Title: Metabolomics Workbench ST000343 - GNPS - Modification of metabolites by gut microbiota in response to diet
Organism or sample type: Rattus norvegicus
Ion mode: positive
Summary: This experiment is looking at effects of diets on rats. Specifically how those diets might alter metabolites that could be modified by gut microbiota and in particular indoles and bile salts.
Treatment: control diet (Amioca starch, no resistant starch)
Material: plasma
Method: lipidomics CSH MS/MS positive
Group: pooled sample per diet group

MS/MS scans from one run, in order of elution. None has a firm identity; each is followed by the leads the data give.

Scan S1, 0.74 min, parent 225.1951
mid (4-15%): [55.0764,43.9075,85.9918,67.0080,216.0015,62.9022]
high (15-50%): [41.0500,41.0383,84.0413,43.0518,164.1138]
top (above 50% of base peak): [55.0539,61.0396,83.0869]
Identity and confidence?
Fragments with one fitting formula: 55.0539 C4H7+, 41.0383 C3H5+.

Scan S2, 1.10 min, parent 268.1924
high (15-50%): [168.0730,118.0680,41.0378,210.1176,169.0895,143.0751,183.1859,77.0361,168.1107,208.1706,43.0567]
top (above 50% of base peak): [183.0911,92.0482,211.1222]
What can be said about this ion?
Precursor loses C2H4O2 to 208.1706. Fragments with one fitting formula: 41.0378 C3H5+.

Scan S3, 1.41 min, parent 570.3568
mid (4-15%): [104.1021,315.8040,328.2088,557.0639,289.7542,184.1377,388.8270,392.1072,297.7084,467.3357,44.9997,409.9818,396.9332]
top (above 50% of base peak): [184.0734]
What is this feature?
Best ion formula, uncertain: C30H53NO7P+. Likely class: Glycerophospholipids. Confidence 0.79.
Assigned peaks: 184.0734 C5H15NO4P+

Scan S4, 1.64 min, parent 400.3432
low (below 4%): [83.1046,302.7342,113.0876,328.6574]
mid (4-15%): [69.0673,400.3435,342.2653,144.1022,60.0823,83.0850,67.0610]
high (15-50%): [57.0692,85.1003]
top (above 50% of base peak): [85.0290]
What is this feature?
Fragments with one fitting formula: 85.1003 C6H13+, 83.0850 C6H11+, 57.0692 C4H9+.

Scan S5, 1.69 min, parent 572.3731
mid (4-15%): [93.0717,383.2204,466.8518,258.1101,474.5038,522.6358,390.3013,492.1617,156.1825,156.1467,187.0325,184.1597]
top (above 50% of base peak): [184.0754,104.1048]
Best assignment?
Best ion formula, uncertain: C30H55NO7P+. Likely class: Glycerophospholipids. Confidence 0.80.
Assigned peaks: 383.2204 C20H34NO4P+• | 258.1101 C8H21NO6P+ | 184.0754 C12H10NO+

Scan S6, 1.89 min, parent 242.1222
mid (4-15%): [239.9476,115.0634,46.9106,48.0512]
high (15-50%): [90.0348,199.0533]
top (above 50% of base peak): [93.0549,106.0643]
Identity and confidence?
Fragments with one fitting formula: 93.0549 C3H9O3+.

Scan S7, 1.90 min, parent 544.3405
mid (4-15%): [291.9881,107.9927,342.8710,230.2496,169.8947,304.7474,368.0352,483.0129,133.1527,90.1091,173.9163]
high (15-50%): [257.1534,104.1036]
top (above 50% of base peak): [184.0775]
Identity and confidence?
Best ion formula, uncertain: C28H51NO7P+.

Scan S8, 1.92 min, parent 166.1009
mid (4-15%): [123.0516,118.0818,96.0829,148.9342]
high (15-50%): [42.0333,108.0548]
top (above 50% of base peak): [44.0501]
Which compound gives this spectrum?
Unknown.

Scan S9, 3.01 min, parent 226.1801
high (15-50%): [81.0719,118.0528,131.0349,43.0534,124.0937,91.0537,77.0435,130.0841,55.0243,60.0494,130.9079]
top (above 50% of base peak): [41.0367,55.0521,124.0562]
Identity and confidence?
Best ion formula, uncertain: C13H24NO2+. Much of the strong signal is not assigned to this ion.

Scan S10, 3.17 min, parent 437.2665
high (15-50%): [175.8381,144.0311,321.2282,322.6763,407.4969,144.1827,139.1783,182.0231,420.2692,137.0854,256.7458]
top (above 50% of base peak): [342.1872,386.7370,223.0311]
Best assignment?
Best ion formula, uncertain: C23H42KO5+. This ion alone may not settle the call. Much of the strong signal is not assigned to this ion.

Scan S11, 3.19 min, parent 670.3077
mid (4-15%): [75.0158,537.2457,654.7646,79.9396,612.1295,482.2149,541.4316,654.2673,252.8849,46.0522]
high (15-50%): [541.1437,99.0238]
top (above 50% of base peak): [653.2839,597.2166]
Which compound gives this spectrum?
Candidate ion formulas, none certain: C36H43F3N3O6+ 0.27.

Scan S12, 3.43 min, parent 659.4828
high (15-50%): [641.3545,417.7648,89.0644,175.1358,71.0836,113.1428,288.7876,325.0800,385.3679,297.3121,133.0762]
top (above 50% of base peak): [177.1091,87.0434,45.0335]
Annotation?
Fragments with one fitting formula: 133.0762 C8H9N2+, 87.0434 C4H7O2+, 45.0335 C2H5O+.

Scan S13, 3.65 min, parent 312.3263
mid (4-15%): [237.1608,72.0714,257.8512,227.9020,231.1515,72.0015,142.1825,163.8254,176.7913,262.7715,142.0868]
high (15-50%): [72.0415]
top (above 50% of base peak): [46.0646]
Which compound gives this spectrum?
Fragments with one fitting formula: 46.0646 C2H8N+. Candidate ion formulas, none certain: C20H42NO+ 0.12.

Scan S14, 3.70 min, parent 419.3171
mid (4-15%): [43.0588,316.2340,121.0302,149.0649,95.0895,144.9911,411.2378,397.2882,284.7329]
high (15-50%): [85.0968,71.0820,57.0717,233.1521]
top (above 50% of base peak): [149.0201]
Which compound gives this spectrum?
Best ion formula, uncertain: C26H43O4+. This scan alone may not settle the call. Much of the strong signal is not assigned to this ion.

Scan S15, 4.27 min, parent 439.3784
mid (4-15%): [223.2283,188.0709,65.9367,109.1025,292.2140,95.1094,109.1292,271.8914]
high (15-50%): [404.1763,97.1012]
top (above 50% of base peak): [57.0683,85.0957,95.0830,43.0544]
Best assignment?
Fragments with one fitting formula: 97.1012 C7H13+, 43.0544 C3H7+.

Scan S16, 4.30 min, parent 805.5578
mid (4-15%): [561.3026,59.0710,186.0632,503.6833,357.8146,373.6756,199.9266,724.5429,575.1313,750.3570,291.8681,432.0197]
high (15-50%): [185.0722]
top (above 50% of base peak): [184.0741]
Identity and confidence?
Best ion formula, uncertain: C46H79NO8P+. What was isolated is the M+1 isotope of that ion.

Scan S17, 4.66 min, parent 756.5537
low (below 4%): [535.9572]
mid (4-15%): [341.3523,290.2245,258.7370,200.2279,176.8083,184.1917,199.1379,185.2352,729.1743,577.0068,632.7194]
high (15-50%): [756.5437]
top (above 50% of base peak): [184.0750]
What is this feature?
C42H79NO8P+; most likely C42H78NO8P as [M+H]+. No structure assigned. Likely class: Glycerophospholipids. Confidence 0.92.
Assigned peaks: 756.5437 C42H79NO8P+ precursor | 184.0750 C12H10NO+

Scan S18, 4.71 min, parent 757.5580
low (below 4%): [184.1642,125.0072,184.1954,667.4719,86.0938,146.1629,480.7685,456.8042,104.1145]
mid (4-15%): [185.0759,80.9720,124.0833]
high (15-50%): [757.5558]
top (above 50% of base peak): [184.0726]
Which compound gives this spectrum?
A weak lead: PC 34:3, C42H78NO8P, [M+H]+. What was isolated is the M+1 isotope of that ion. Confidence 0.68.

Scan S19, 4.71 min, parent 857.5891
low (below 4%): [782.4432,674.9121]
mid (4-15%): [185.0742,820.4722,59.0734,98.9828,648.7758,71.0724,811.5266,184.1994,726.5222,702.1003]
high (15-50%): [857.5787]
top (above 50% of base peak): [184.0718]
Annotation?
A weak lead: PC 42:9, C50H82NO8P, [M+H]+. What was isolated is the M+1 isotope of that ion. Confidence 0.64.

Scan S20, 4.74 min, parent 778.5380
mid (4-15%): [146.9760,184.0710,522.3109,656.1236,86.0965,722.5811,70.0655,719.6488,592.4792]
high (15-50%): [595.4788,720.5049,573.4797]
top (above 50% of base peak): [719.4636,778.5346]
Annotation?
Best ion formula, uncertain: C42H78NNaO8P+.

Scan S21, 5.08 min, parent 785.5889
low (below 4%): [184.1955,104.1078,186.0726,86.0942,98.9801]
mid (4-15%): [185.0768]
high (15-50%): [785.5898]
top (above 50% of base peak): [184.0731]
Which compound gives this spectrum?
A weak lead: PC 36:3, C44H82NO8P, [M+H]+. What was isolated is the M+1 isotope of that ion. Confidence 0.52.

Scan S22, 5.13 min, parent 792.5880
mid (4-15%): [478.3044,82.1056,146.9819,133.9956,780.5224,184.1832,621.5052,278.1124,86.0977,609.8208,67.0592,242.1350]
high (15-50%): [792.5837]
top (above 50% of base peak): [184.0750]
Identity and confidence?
A weak lead: PC O-38:6, C46H82NO7P, [M+H]+. This scan alone may not settle the call. Confidence 0.68.
Assigned peaks: 792.5837 C46H83NO7P+ precursor | 184.0750 C12H10NO+

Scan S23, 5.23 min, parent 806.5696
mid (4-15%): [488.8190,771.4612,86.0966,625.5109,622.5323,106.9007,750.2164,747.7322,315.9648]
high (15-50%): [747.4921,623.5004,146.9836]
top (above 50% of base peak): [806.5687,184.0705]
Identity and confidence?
The ion is C46H81NO8P+. Likely class: Glycerophospholipids. Confidence 0.95.
Assigned peaks: 806.5687 C46H81NO8P+ precursor | 747.4921 C43H72O8P+ (loss of C3H9N) | 146.9836 C4H4O4P+ | 86.0966 C5H12N+

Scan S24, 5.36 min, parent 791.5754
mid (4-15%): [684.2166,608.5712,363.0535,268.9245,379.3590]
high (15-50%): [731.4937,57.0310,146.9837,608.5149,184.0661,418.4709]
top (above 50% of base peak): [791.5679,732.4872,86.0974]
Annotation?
Best ion formula, uncertain: C44H82NNaO7P+. What was isolated is the M+1 isotope of that ion.

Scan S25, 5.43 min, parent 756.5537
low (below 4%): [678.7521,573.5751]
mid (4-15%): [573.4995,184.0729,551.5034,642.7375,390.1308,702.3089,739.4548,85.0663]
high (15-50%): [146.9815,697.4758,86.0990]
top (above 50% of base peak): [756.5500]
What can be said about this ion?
Best ion formula, uncertain: C40H80NNaO8P+. Likely class: Glycerophospholipids. Confidence 0.58.
Assigned peaks: 756.5500 C40H80NNaO8P+ precursor | 697.4758 C37H71NaO8P+ (loss of C3H9N) | 551.5034 C35H67O4+ | 146.9815 C2H5NaO4P+

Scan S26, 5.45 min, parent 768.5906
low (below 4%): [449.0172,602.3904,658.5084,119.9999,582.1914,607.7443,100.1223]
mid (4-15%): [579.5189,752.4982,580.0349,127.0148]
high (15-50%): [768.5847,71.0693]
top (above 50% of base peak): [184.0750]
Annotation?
Best ion formula, uncertain: C44H83NO7P+. Likely class: Glycerophospholipids. Confidence 0.86.
Assigned peaks: 768.5847 C44H83NO7P+ precursor | 184.0750 C12H10NO+ | 127.0148 C2H8O4P+

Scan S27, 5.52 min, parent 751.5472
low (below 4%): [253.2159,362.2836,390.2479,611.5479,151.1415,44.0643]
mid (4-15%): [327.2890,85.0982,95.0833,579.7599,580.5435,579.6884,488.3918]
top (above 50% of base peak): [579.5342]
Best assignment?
C40H80O10P+; most likely C40H79O10P as [M+H]+. No structure assigned. Likely class: Glycerophospholipids. Confidence 0.75.
Assigned peaks: 579.5342 C37H71O4+ | 327.2890 C20H39O3+

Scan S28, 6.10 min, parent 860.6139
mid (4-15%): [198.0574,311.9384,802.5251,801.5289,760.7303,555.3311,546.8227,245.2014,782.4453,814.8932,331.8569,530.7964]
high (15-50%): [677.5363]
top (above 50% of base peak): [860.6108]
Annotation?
A weak lead: PC 40:4, C48H88NO8P, [M+Na]+.

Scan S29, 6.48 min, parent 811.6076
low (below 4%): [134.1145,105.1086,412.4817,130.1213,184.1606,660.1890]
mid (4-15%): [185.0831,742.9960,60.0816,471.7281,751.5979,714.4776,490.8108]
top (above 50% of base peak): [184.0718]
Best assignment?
A weak lead: PC 38:4, C46H84NO8P, [M+H]+. What was isolated is the M+1 isotope of that ion. Confidence 0.54.
